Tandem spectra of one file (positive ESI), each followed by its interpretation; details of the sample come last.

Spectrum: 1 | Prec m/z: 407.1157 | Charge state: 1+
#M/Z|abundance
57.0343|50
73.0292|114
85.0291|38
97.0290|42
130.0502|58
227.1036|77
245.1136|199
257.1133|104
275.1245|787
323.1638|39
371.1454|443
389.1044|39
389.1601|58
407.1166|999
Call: Tentative composition C14H24NaO12+. This ion alone may not settle the call. Some main peaks are unassigned, so the spectrum may be mixed. RT = 3.1 min

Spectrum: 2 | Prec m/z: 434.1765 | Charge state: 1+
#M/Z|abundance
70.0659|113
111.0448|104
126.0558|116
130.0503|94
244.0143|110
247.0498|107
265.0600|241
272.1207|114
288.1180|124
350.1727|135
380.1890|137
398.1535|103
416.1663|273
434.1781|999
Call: Fragments with one fitting formula: 130.0503 C5H8NO3+, 126.0558 C6H8NO2+, 111.0448 C6H7O2+, 70.0659 C4H8N+. Commonly read as 70.0659 (proline immonium), though other structures fit. RT = 3.1 min

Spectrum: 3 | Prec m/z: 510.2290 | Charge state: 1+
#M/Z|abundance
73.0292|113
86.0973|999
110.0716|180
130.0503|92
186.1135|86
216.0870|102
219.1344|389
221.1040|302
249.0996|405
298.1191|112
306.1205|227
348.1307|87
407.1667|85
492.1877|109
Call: Tentative composition C20H36N3O12+. (p = 0.80). RT = 3.1 min.
Peaks:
  407.1667: C16H27N2O10+
  348.1307: C14H22NO9+
  306.1205: C12H20NO8+
  219.1344: C9H19N2O4+
  216.0870: C9H14NO5+
  186.1135: C9H16NO3+
  130.0503: C5H8NO3+
  110.0716: C5H8N3+
  86.0973: C5H12N+
  73.0292: C3H5O2+

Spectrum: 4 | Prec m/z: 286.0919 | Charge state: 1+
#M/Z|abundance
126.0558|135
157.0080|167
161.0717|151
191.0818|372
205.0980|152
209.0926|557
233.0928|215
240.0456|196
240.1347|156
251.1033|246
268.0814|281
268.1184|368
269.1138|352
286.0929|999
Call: Likely calcium adduct ion: CaC7H19N4O4Na+. (p = 0.52). RT = 3.1 min

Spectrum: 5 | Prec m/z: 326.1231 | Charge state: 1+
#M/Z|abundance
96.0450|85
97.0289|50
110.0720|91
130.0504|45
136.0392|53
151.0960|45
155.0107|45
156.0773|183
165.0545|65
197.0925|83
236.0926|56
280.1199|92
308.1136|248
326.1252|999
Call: Tentative composition C15H20NO7+. (p = 0.86). RT = 3.1 min.
Peaks:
  326.1252: C15H20NO7+ precursor
  308.1136: C15H18NO6+
  280.1199: C14H18NO5+
  236.0926: C12H14NO4+
  165.0545: C9H9O3+
  136.0392: C7H6NO2+
  130.0504: C5H8NO3+
  97.0289: C5H5O2+
  96.0450: C5H6NO+

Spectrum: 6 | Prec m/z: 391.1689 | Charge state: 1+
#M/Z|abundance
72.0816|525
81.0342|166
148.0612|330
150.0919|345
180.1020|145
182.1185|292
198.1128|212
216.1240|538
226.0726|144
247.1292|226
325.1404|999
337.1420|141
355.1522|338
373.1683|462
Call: Fragments with one fitting formula: 150.0919 C9H12NO+, 148.0612 C5H10NO4+, 81.0342 C5H5O+, 72.0816 C4H10N+. RT = 3.1 min

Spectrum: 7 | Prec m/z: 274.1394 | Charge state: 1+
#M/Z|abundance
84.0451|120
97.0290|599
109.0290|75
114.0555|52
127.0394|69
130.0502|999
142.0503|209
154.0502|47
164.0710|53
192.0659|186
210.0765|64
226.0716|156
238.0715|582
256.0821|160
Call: Tentative composition C11H20N3O5+. Possibly formed in the source. (p = 0.79). RT = 3.1 min.
Peaks:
  210.0765: C10H12NO4+
  192.0659: C10H10NO3+
  164.0710: C9H10NO2+
  154.0502: C7H8NO3+
  142.0503: C6H8NO3+
  130.0502: C5H8NO3+
  127.0394: C6H7O3+
  114.0555: C5H8NO2+
  109.0290: C6H5O2+
  97.0290: C5H5O2+
  84.0451: C4H6NO+

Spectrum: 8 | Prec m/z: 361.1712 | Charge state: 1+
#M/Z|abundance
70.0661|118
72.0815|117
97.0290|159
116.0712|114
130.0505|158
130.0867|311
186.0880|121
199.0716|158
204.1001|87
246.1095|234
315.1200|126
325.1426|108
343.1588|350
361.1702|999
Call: Fragments with one fitting formula: 130.0867 C6H12NO2+, 130.0505 C5H8NO3+, 116.0712 C5H10NO2+, 97.0290 C5H5O2+, 72.0815 C4H10N+, 70.0661 C4H8N+. Commonly read as 70.0661 (proline immonium), though other structures fit. RT = 3.1 min

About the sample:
Source given for the study: cereal vinegar sediment (food)
Mass spectrometer: Q Exactive HF-X
Study design: Untargeted LC-MS/MS profiling of the metabolite composition of cereal vinegar sediment, a precipitate from traditional grain vinegar. Runs are replicate extracts of the same sediment in positive mode; the hepatoprotective mouse study is not part of these runs.
Preparation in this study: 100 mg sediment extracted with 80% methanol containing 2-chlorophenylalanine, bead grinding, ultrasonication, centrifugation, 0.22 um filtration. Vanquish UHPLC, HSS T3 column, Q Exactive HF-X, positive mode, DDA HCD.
Method: positive mode, HSS T3, Q Exactive HF-X
Extract: 80% methanol
Material: cereal vinegar sediment
Project: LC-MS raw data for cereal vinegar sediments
